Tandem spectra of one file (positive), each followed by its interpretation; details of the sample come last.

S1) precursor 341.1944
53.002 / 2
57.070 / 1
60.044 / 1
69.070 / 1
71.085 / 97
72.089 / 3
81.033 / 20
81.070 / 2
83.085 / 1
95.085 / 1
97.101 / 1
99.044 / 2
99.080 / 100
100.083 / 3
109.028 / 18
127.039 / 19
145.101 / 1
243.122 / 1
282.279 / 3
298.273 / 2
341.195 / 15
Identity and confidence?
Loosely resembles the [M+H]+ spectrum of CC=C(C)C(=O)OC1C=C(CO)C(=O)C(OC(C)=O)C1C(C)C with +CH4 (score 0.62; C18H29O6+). Tentative formulas, best first: C18H29O6+ (85% of fragment height). By mass alone: 127.039 C6H7O3+, 109.028 C6H5O2+, 99.080 C6H11O+, 81.033 C5H5O+, 71.085 C5H11+. RT 8.1 min.

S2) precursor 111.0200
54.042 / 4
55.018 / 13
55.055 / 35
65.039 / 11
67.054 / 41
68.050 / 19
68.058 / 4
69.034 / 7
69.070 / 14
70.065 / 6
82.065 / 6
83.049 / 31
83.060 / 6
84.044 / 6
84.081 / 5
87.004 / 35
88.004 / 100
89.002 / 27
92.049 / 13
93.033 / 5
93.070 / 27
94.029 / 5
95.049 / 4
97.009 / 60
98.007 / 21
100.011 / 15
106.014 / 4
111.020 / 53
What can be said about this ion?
By mass alone: 55.018 C3H3O+. RT 8.3 min.

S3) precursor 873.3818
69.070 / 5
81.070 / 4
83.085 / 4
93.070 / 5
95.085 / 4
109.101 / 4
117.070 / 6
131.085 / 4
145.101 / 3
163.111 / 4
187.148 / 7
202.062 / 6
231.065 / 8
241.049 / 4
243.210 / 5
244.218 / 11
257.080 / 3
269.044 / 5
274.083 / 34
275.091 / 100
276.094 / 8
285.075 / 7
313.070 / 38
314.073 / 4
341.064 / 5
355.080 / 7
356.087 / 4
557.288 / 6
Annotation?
By mass alone: 117.070 C9H9+, 69.070 C5H9+. RT 8.3 min.

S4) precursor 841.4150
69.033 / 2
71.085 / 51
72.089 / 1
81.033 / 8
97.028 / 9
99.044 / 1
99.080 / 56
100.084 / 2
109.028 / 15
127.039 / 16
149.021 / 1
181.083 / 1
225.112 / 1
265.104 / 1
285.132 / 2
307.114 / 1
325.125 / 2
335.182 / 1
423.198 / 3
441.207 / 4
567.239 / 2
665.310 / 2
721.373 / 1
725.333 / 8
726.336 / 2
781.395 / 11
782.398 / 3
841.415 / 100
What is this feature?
Fragment formulas: 781.395 C38H62NaO15+, 127.039 C6H7O3+, 109.028 C6H5O2+, 99.080 C6H11O+, 97.028 C5H5O2+, 71.085 C5H11+. Tentative composition C40H66NaO17+. RT 8.4 min.

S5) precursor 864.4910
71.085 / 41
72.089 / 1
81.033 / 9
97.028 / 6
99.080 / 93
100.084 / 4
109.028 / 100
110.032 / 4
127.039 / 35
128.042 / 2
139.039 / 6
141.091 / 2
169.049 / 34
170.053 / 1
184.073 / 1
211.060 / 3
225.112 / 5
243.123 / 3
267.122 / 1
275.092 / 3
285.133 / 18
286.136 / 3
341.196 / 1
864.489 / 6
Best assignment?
By mass alone: 169.049 C8H9O4+, 127.039 C6H7O3+, 109.028 C6H5O2+, 99.080 C6H11O+, 71.085 C5H11+. RT 8.3 min.

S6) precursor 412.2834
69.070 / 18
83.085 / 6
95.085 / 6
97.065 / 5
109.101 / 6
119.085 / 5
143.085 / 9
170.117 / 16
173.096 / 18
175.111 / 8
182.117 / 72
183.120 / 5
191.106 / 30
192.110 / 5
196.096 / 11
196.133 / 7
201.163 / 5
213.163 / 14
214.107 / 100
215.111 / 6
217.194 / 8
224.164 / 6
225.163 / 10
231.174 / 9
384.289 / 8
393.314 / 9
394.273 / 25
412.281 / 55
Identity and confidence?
Assigned ions: 394.273 C26H36NO2+, 191.106 C12H15O2+, 182.117 C10H16NO2+. C26H38NO3+; most likely C26H37NO3 as [M+H]+. No structure assigned. RT 8.5 min.

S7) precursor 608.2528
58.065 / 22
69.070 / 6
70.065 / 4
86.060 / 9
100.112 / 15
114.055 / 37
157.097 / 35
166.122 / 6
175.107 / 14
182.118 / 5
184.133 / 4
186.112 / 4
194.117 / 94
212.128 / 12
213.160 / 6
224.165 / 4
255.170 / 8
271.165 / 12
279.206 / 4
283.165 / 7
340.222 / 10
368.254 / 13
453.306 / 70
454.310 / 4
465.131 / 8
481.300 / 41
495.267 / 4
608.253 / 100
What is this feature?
By mass alone: 157.097 C7H13N2O2+, 114.055 C5H8NO2+, 100.112 C6H14N+, 86.060 C4H8NO+, 58.065 C3H8N+. RT 8.3 min.

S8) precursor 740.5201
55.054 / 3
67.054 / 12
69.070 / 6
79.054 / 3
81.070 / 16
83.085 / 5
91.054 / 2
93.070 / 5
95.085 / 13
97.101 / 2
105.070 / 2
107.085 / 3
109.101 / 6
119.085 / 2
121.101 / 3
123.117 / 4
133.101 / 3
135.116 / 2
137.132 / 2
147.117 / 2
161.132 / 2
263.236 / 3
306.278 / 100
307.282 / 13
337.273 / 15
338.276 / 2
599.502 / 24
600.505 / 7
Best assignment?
Peaks explained: 599.502 C39H67O4+, 337.273 C21H37O3+, 306.278 C20H36NO+, 81.070 C6H9+. C41H75NO8P+; most likely C41H74NO8P as [M+H]+. No structure assigned. Class: Glycerophospholipids. RT 8.4 min.
Structure candidates for C41H74NO8P [M+H]+, most likely first: LNAPE 18:2/N-18:2, CCCCCC=CCC=CCCCCCCCC(=O)NCCOP(=O)(O)OCC(O)COC(=O)CCCCCCCC=CCC=CCCCCC: 0.30; something else: 0.70

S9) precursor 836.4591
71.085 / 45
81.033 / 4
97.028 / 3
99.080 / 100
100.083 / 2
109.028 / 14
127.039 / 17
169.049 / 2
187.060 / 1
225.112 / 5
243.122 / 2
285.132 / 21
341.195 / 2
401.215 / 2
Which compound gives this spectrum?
By mass alone: 127.039 C6H7O3+, 109.028 C6H5O2+, 99.080 C6H11O+, 71.085 C5H11+. RT 8.2 min.

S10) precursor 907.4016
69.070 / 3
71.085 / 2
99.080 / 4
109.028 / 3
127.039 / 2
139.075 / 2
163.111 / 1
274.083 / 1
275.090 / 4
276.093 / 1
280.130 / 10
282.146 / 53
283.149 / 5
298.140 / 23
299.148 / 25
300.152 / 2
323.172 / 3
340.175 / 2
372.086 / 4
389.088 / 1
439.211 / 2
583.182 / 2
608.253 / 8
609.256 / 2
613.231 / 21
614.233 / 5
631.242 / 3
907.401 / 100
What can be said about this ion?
By mass alone: 109.028 C6H5O2+, 99.080 C6H11O+. RT 8.4 min.

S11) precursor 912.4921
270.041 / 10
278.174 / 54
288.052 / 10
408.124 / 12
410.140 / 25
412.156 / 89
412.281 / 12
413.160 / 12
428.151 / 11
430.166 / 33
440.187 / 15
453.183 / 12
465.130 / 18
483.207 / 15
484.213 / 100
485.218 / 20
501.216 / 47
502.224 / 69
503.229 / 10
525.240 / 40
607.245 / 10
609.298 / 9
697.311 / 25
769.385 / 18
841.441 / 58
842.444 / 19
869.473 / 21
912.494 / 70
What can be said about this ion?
Not annotated. RT 8.4 min.

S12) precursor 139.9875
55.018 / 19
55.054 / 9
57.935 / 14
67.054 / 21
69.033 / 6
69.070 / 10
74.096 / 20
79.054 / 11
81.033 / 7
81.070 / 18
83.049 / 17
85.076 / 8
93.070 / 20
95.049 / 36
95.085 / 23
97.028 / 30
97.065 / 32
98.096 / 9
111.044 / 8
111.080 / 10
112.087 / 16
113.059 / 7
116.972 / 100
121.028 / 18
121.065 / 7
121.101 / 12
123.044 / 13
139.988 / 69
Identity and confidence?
No annotation. RT 8.2 min.

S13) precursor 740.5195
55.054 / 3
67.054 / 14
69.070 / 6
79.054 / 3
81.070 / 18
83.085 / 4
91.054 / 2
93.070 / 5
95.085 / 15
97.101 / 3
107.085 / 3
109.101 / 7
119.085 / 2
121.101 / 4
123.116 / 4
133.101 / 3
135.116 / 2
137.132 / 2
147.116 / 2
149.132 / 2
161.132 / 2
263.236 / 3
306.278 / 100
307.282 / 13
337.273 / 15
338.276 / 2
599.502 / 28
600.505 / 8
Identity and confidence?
Assigned ions: 599.502 C39H67O4+, 306.278 C20H36NO+. C41H75NO8P+; most likely C41H74NO8P as [M+H]+. No structure assigned. RT 8.2 min.
Structure candidates for C41H74NO8P [M+H]+, most likely first: LNAPE 18:2/N-18:2, CCCCCC=CCC=CCCCCCCCC(=O)NCCOP(=O)(O)OCC(O)COC(=O)CCCCCCCC=CCC=CCCCCC: 0.30; something else: 0.70

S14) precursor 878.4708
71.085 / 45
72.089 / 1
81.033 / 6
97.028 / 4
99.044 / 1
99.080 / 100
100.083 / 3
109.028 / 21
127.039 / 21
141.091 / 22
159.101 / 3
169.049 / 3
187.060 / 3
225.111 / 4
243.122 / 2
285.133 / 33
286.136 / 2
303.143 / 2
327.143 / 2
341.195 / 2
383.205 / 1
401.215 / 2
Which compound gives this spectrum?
Fragment formulas: 285.133 C14H21O6+, 99.080 C6H11O+, 71.085 C5H11+. Tentative composition C42H72NO18+. RT 8.4 min.

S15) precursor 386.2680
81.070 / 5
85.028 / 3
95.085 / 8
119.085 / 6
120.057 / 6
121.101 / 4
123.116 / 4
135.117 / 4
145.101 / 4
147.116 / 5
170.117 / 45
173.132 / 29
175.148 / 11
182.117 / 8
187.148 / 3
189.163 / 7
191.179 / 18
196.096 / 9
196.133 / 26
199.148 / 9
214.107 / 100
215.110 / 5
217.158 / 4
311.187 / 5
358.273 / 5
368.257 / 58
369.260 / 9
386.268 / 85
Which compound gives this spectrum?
Peaks explained: 368.257 C24H34NO2+, 173.132 C13H17+, 170.117 C9H16NO2+. C24H36NO3+; most likely C24H35NO3 as [M+H]+. No structure assigned. RT 8.5 min.

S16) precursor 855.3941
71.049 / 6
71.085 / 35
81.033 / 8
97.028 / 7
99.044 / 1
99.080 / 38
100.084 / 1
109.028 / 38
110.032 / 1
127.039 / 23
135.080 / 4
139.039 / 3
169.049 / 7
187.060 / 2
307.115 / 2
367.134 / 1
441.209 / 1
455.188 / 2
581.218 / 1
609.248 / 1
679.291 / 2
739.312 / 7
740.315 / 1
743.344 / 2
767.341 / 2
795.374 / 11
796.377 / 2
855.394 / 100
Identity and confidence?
Neutral losses: C2H4O2 to 795.374. By mass alone: 127.039 C6H7O3+, 109.028 C6H5O2+, 99.080 C6H11O+, 81.033 C5H5O+, 71.085 C5H11+. RT 8.2 min.

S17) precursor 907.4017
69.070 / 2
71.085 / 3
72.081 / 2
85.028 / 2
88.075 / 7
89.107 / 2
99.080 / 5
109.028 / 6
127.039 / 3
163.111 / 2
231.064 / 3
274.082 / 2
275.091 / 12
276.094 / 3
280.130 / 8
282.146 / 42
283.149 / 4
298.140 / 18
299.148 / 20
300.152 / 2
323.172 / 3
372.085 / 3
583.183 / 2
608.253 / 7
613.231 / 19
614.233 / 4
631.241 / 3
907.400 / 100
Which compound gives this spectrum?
By mass alone: 127.039 C6H7O3+, 109.028 C6H5O2+, 99.080 C6H11O+, 88.075 C4H10NO+, 71.085 C5H11+. RT 8.1 min.

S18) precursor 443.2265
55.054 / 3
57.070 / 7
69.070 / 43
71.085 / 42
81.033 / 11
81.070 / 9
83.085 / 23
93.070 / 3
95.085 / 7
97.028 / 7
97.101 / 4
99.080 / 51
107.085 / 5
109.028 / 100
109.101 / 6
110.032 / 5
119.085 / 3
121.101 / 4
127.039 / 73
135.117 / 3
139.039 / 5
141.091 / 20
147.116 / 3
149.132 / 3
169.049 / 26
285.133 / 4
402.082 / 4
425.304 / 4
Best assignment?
Assigned ions: 169.049 C8H9O4+, 127.039 C6H7O3+, 109.028 C6H5O2+, 99.080 C6H11O+, 71.085 C5H11+, 69.070 C5H9+. Tentative composition C22H35O9+. RT 8.4 min.

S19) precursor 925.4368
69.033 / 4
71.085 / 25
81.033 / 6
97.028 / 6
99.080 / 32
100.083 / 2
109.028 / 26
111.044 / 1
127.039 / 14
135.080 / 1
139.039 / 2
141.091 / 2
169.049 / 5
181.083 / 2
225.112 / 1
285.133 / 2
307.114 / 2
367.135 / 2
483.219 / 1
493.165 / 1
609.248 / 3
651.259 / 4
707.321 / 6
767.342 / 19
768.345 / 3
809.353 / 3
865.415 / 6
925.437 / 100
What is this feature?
Peaks explained: 767.342 C36H56NaO16+, 109.028 C6H5O2+, 99.080 C6H11O+, 71.085 C5H11+. Tentative composition C44H70NaO19+. RT 8.4 min.

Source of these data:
Organism or sample type: Alternaria
Acquired on: Q Exactive
Study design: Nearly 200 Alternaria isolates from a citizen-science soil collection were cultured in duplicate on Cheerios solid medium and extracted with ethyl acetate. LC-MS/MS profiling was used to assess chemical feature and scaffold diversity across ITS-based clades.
Extract: ethyl acetate
Time: 3 weeks
Material: fungal culture extract
Method: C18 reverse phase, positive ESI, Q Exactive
Data set: Chemical and Genetic Fungal Diversity
Repository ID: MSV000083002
